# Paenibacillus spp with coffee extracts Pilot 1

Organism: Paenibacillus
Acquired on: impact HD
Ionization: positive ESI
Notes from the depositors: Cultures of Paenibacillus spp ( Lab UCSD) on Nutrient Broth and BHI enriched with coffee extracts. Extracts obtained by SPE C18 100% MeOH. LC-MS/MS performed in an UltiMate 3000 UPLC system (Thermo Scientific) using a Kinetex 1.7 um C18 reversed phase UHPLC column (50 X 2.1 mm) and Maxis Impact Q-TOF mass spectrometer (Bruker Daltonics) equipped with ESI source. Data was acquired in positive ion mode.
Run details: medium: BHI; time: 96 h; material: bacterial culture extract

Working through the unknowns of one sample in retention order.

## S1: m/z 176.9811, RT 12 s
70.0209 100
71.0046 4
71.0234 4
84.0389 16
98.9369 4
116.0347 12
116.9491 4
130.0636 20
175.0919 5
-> Reads as inorganic or metal-containing ion. A better scan would help confirm this.

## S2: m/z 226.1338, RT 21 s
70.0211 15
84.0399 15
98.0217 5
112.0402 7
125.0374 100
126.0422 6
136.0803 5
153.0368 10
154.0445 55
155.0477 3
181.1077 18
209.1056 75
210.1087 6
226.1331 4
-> Tentative composition C14H16N3+. A better scan would help confirm this.

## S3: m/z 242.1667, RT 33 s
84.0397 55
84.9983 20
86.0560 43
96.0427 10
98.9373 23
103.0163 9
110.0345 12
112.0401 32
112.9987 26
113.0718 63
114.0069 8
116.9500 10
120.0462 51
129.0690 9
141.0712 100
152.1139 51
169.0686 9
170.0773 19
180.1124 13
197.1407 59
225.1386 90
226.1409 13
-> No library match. No confident formula. Neutral losses: NH3 to 225.1386.

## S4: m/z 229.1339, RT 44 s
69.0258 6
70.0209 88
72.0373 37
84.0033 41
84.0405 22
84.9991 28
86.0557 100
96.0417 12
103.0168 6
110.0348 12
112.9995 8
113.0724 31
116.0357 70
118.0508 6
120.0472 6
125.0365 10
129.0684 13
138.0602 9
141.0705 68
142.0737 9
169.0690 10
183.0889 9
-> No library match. No confident formula. Fragments with one fitting formula: 141.0705 C11H9+.

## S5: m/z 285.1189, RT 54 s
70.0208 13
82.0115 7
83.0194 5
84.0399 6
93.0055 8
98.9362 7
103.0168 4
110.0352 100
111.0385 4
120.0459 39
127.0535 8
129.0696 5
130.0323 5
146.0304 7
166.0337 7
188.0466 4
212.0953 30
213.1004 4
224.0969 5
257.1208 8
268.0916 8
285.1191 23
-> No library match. No confident formula. Fragments with one fitting formula: 129.0696 C10H9+, 127.0535 C10H7+.

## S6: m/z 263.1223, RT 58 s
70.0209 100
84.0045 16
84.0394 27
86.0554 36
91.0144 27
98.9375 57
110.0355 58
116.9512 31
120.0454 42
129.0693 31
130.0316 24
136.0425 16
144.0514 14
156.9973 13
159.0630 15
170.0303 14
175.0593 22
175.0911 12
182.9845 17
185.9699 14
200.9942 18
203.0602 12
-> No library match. No confident formula. Fragments with one fitting formula: 129.0693 C10H9+.

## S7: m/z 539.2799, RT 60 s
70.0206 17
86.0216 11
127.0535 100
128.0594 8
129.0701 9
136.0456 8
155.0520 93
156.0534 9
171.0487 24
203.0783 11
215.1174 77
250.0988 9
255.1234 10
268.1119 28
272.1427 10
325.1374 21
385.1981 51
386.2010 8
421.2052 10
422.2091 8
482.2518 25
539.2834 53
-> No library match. No confident formula. Fragments with one fitting formula: 129.0701 C10H9+, 127.0535 C10H7+.

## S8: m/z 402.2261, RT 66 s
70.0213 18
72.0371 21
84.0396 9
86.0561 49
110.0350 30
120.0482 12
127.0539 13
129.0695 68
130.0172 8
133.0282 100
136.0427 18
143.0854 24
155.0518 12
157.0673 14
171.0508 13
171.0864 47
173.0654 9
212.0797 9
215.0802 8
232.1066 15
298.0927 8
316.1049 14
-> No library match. No confident formula. Fragments with one fitting formula: 143.0854 C11H11+, 129.0695 C10H9+, 127.0539 C10H7+.
